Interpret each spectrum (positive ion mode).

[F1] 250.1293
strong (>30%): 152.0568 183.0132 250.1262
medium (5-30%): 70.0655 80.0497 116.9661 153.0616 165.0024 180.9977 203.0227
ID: Tentative composition C11H16N5O2+. Retention 0.8 min.

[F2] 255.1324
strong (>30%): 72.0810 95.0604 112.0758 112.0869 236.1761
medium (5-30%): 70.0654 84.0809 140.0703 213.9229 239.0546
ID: Tentative composition C10H20N2NaO4+. This spectrum alone may not be enough to confirm it. Retention 1.2 min.

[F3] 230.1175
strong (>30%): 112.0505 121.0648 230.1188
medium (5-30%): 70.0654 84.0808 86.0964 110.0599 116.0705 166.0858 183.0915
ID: Tentative composition C14H16NO2+. This spectrum alone may not be enough to confirm it. Retention 1.5 min.

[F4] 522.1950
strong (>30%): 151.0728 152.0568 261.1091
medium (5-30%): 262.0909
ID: Candidate ion formulas, none certain: C24H37NNaO6S2+ (score 0.14, explains 100%). Retention 0.8 min.

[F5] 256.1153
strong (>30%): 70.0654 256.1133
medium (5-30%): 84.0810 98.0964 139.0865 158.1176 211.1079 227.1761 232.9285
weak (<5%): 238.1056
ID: Small ions: 158.1176 C8H16NO2+, 98.0964 C6H12N+, 84.0810 C5H10N+, 70.0654 C4H8N+. Possible markers: 70.0654 (proline immonium). Candidate ion formulas, none certain: C16H18NS+ (score 0.17, explains 36%). Retention 1.5 min.

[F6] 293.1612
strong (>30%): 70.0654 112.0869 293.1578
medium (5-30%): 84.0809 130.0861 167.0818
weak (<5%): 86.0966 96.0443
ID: Tentative composition C14H21N4O3+. Retention 0.9 min.

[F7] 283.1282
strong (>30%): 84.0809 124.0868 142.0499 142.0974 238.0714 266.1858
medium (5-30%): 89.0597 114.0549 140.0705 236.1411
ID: Neutral losses: C2H7N to 238.0714. Tentative composition C13H19N2O5+. This scan alone may not settle the call. Retention 0.9 min.

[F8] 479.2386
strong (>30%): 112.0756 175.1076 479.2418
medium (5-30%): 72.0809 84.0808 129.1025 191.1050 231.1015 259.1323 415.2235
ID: Neutral losses: CH2O2 + H2O to 415.2235. Small ions: 129.1025 C6H13N2O+, 84.0808 C5H10N+, 72.0809 C4H10N+. Possible markers: 84.0808 (lysine or pipecolate immonium). Retention 1.3 min.

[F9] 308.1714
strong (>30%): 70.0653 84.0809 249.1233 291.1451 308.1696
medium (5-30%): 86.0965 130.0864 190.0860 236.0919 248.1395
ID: Neutral losses: NH3 to 291.1451. Small ions: 130.0864 C6H12NO2+, 86.0965 C5H12N+, 84.0809 C5H10N+, 70.0653 C4H8N+. Possible markers: 86.0965 (leucine or isoleucine immonium), 84.0809 (lysine or pipecolate immonium), 70.0653 (proline immonium). Retention 1.2 min.

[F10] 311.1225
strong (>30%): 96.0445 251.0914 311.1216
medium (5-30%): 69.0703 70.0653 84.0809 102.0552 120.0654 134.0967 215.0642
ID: Small ions: 134.0967 C9H12N+, 120.0654 C4H10NO3+, 96.0445 C5H6NO+, 84.0809 C5H10N+, 70.0653 C4H8N+. Possible markers: 84.0809 (lysine or pipecolate immonium), 70.0653 (proline immonium). Candidate ion formulas, none certain: C14H19N2O6+ (score 0.10, explains 83%). Retention 1.4 min.

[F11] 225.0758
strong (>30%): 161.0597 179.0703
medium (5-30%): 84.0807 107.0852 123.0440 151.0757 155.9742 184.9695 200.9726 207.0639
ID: Neutral losses: CH2O2 to 179.0703, CH2O2 + H2O to 161.0597, C2H2O3 to 151.0757. Small ions: 123.0440 C7H7O2+, 107.0852 C8H11+. Retention 1.3 min.

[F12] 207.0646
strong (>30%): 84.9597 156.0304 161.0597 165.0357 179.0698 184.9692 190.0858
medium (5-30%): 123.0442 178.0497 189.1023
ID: Neutral losses: CO to 179.0698, CH2O2 to 161.0597. Tentative composition C11H11O4+. Much of the strong signal is not assigned to this ion. Retention 1.3 min.

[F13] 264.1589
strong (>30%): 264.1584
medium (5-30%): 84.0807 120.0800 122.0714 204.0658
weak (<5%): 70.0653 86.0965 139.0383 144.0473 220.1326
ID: Main product ions: 120.0800 C8H10N+, 84.0807 C5H10N+. Tentative composition C15H22NO3+. Retention 1.5 min.

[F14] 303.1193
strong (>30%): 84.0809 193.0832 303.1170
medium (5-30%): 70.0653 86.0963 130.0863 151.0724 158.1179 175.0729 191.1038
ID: Small ions: 158.1179 C8H16NO2+, 130.0863 C6H12NO2+, 86.0963 C5H12N+, 84.0809 C5H10N+, 70.0653 C4H8N+. Possible markers: 86.0963 (leucine or isoleucine immonium), 84.0809 (lysine or pipecolate immonium). Retention 1.5 min.

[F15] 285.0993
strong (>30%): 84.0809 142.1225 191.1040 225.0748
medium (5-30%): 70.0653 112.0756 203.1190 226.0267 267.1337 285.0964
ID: Neutral losses: C3H9N to 226.0267. Tentative composition C14H18KN2O2+. This ion alone may not settle the call. Retention 1.4 min.

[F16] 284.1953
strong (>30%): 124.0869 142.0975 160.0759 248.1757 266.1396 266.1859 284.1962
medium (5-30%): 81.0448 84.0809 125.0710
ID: Neutral losses: H2O to 266.1859. C14H26N3O3+; most likely C14H25N3O3 as [M+H]+. No structure assigned. Retention 0.9 min.
Chance of each structure for C14H25N3O3 [M+H]+: O=C(CCCCCCCO)NC(CO)Cc1cnc[nH]1 (in silico) (0.06); CCC(O)CCCCC(=O)NC(CO)Cc1cnc[nH]1 (in silico) (0.05); none of these (0.89)

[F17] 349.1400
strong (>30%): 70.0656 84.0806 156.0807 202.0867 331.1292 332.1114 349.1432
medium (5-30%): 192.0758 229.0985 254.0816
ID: Neutral losses: H2O to 331.1292. Small ions: 156.0807 C11H10N+, 84.0806 C5H10N+, 70.0656 C4H8N+. Possible markers: 84.0806 (lysine or pipecolate immonium), 70.0656 (proline immonium). Candidate ion formulas, none certain: C17H21N2O6+ (score 0.83, explains 82%). Retention 1.2 min.

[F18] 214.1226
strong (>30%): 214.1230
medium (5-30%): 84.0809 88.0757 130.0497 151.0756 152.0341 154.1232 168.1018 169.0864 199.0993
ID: No annotation. Retention 1.1 min.

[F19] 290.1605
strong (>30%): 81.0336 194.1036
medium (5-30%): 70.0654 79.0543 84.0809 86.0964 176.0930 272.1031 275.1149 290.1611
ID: Main product ions: 194.1036 C8H12N5O+, 176.0930 C8H10N5+, 81.0336 C5H5O+. Tentative composition C14H20N5O2+. Retention 1.0 min.

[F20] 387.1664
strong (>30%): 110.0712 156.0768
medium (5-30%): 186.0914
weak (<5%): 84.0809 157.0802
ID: Small ions: 156.0768 C6H10N3O2+, 110.0712 C5H8N3+. Possible markers: 110.0712 (histidine immonium). Candidate ion formulas, none certain: C19H23N4O5+ (score 0.68, explains 94%). The first would be C19H22N4O5 as [M+H]+. Retention 1.0 min.

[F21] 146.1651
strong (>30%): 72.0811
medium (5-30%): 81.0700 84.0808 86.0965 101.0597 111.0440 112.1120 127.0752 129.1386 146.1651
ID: Neutral losses: NH3 to 129.1386. [M+H]+ of C7H19N3, probably spermidine, NCCCCNCCCN. This scan alone may not settle the call. Retention 0.8 min.
Chance of each structure for C7H19N3 [M+H]+: spermidine, NCCCCNCCCN (0.87); none of these (0.13)

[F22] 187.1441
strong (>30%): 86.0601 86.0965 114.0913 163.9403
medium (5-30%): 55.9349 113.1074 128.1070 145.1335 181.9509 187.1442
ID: Neutral losses: C2H2O to 145.1335. Main product ions: 145.1335 C7H17N2O+, 128.1070 C7H14NO+, 114.0913 C6H12NO+, 113.1074 C6H13N2+, 86.0965 C5H12N+, 86.0601 C4H8NO+. C9H19N2O2+; most likely C9H18N2O2 as [M+H]+. No structure assigned. Retention 0.8 min.
Chance of each structure for C9H18N2O2 [M+H]+: N-(5-acetamidopentyl)acetamide, CC(=O)NCCCCCNC(C)=O (0.17); N-(4-acetamidobutyl)propanamide, CCC(=O)NCCCCNC(C)=O (in silico) (0.03); none of these (0.80)

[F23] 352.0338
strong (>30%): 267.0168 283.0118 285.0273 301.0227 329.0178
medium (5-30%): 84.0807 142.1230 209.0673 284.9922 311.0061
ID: Small ions: 142.1230 C8H16NO+, 84.0807 C5H10N+. Possible markers: 84.0807 (lysine or pipecolate immonium). Retention 1.2 min.

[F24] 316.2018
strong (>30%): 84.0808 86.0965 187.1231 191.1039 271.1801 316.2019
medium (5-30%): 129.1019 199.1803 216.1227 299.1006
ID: Neutral losses: CH3NO to 271.1801. Tentative composition C18H26N3O2+. This ion alone may not settle the call. Retention 1.3 min.

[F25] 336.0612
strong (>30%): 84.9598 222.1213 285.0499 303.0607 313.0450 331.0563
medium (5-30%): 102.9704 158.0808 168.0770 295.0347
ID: Not annotated. Retention 1.2 min.

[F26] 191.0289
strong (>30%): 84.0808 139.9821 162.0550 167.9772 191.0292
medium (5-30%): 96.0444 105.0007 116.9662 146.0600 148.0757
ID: Not annotated. Retention 0.8 min.

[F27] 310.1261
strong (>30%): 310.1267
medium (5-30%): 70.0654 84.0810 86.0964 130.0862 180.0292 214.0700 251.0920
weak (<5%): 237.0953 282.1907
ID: Tentative composition C13H21NNaO6+. This ion alone may not settle the call. Retention 1.1 min.

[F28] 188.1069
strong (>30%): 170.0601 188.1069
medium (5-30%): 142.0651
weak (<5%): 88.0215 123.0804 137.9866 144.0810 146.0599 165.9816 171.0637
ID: Likely calcium adduct ion: CaC6H18N3O+. Retention 1.4 min.

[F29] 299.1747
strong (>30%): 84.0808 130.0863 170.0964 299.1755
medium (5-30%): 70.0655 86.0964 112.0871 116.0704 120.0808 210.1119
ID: Fragment formulas: 170.0964 C12H12N+, 130.0863 C6H12NO2+, 120.0808 C8H10N+, 116.0704 C5H10NO2+, 84.0808 C5H10N+, 70.0655 C4H8N+. Tentative composition C18H23N2O2+. Retention 1.2 min.

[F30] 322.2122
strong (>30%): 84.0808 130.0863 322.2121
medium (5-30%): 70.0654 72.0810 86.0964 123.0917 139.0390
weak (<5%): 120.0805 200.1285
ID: Peaks explained: 130.0863 C6H12NO2+, 84.0808 C5H10N+. Tentative composition C17H28N3O3+. Retention 1.1 min.

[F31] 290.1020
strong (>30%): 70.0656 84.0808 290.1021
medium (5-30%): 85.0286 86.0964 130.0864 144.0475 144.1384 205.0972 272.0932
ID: Assigned ions: 84.0808 C5H10N+, 70.0656 C4H8N+. Tentative composition C15H16NO5+. Retention 1.2 min.

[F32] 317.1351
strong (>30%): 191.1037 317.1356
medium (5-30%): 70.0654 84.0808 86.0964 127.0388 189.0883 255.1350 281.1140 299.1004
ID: Neutral losses: 2 H2O to 281.1140. Small ions: 86.0964 C5H12N+, 84.0808 C5H10N+, 70.0654 C4H8N+. Possible markers: 86.0964 (leucine or isoleucine immonium), 84.0808 (lysine or pipecolate immonium), 70.0654 (proline immonium). Retention 1.0 min.

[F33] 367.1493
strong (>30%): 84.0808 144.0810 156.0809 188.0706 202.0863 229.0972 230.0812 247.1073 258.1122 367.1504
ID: [M+H]+ of C17H22N2O7; probably 1-beta-D-Glucopyranosyl-L-tryptophan, NC(Cc1cn(C2OC(CO)C(O)C(O)C2O)c2ccccc12)C(=O)O or a near isomer. Retention 0.8 min.
Chance of each structure for C17H22N2O7 [M+H]+: Tryptophan 2-C-mannoside, NC(Cc1c(C2OC(CO)C(O)C(O)C2O)[nH]c2ccccc12)C(=O)O (0.30); O=C(O)C1Cc2c([nH]c3ccccc23)C(C(O)C(O)C(O)C(O)CO)N1 (0.12); 1-beta-D-Glucopyranosyl-L-tryptophan, NC(Cc1cn(C2OC(CO)C(O)C(O)C2O)c2ccccc12)C(=O)O (0.10); none of these (0.48)

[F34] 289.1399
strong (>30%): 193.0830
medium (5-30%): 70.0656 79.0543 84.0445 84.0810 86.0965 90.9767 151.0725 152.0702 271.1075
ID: Tentative composition C13H17N6O2+. Retention 1.4 min.
Chance of each structure for C13H16N6O2 [M+H]+: CC(=O)Nc1nc(N)nc2c1ncn2C1C=CC(CO)C1 (in silico) (0.11); CC(=O)Nc1nc(N)c2ncn(C3C=CC(CO)C3)c2n1 (in silico) (0.03); none of these (0.86)

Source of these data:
Organism: Homo sapiens
MS platform: Q Exactive
Sample metadata: method: C18 RP UHPLC positive, Q Exactive; treatment: stored dry (no buffer); material: stool
Title: Neurogerm Core buffer-stored samples.
